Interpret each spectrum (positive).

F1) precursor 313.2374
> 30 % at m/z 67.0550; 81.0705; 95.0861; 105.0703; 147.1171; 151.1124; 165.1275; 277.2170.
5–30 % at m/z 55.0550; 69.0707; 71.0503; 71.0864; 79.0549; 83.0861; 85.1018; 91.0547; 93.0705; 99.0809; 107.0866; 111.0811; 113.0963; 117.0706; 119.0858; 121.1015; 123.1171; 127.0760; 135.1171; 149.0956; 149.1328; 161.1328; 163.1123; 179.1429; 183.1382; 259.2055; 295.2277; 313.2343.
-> Fragments with one fitting formula: 165.1275 C11H17O+, 151.1124 C10H15O+, 149.1328 C11H17+, 135.1171 C10H15+, 127.0760 C7H11O2+, 123.1171 C9H15+, 121.1015 C9H13+, 113.0963 C7H13O+, 111.0811 C7H11O+, 105.0703 C8H9+, 99.0809 C6H11O+, 95.0861 C7H11+, 93.0705 C7H9+, 91.0547 C7H7+, 83.0861 C6H11+. RT 4.4 min.

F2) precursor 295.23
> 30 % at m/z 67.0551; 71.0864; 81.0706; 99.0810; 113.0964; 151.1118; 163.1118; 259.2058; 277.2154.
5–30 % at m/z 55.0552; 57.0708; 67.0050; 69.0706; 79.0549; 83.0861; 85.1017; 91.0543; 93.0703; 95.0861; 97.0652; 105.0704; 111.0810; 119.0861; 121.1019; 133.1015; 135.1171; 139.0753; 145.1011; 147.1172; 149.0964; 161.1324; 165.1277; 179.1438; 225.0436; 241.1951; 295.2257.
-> Fragments with one fitting formula: 95.0861 C7H11+, 93.0703 C7H9+, 91.0543 C7H7+, 85.1017 C6H13+, 83.0861 C6H11+. RT 4.4 min.

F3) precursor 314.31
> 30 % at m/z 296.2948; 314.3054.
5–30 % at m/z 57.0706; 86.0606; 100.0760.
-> Fragments with one fitting formula: 100.0760 C5H10NO+, 86.0606 C4H8NO+. RT 4.5 min.

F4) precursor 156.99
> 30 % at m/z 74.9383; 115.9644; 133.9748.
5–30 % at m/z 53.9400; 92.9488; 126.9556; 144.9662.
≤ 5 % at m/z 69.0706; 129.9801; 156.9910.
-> Likely inorganic or metal-containing ion. RT 4.5 min.

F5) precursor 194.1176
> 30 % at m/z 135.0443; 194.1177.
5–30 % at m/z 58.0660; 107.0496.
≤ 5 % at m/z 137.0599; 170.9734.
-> Fragments with one fitting formula: 107.0496 C7H7O+. RT 4.4 min.

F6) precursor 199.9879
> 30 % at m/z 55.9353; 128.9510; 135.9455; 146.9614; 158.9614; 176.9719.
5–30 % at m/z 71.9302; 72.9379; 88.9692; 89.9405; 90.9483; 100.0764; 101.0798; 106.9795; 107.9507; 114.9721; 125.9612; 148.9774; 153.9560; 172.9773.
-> Likely inorganic or metal-containing ion. RT 4.4 min.

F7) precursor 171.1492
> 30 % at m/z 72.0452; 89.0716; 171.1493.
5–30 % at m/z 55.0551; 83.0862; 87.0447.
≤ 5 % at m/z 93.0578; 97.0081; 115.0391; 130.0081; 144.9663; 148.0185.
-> Fragments with one fitting formula: 89.0716 C3H9N2O+. RT 4.5 min.

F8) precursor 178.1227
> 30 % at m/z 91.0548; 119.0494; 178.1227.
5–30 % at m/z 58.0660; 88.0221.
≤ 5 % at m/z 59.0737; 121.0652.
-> Fragments with one fitting formula: 121.0652 C8H9O+, 91.0548 C7H7+. RT 4.5 min.

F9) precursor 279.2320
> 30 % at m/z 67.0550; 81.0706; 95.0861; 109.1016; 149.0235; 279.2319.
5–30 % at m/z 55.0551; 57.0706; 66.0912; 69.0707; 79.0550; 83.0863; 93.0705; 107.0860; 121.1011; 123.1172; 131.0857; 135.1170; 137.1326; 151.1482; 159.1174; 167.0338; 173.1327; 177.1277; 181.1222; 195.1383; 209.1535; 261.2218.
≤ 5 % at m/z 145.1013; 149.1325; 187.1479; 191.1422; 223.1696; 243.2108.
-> Fragments with one fitting formula: 151.1482 C11H19+, 137.1326 C10H17+, 135.1170 C10H15+, 123.1172 C9H15+, 121.1011 C9H13+, 109.1016 C8H13+, 107.0860 C8H11+, 95.0861 C7H11+, 93.0705 C7H9+. RT 4.5 min.

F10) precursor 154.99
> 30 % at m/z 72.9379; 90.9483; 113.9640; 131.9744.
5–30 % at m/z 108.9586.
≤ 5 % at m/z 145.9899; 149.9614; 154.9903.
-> Likely inorganic or metal-containing ion. RT 4.5 min.

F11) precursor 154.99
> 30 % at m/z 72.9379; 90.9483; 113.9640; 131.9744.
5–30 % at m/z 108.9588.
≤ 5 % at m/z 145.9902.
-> Likely inorganic or metal-containing ion. RT 4.5 min.

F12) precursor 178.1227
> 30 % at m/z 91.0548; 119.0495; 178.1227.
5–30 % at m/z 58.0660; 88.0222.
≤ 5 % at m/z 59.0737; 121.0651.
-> Fragments with one fitting formula: 121.0651 C8H9O+, 91.0548 C7H7+. RT 4.5 min.

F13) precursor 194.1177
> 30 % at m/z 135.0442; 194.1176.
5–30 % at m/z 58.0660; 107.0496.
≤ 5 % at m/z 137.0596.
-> Fragments with one fitting formula: 107.0496 C7H7O+. RT 4.5 min.

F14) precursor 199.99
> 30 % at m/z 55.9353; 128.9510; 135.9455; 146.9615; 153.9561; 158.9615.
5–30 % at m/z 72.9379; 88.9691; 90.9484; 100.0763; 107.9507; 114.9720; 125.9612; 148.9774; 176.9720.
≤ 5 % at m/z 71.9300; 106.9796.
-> Likely inorganic or metal-containing ion. RT 4.5 min.

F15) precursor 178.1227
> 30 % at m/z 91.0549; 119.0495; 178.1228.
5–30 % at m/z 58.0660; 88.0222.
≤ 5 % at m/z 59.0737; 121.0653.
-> Fragments with one fitting formula: 121.0653 C8H9O+. RT 4.4 min.

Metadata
Species: Penicillium glabrum
Instrument: Q Exactive Plus
Preparation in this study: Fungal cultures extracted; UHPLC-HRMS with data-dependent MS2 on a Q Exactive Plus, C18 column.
Sample metadata: method: UHPLC-HRMS ddMS2 C18 Q Exactive Plus
Data set: environmental fungi dataset 01
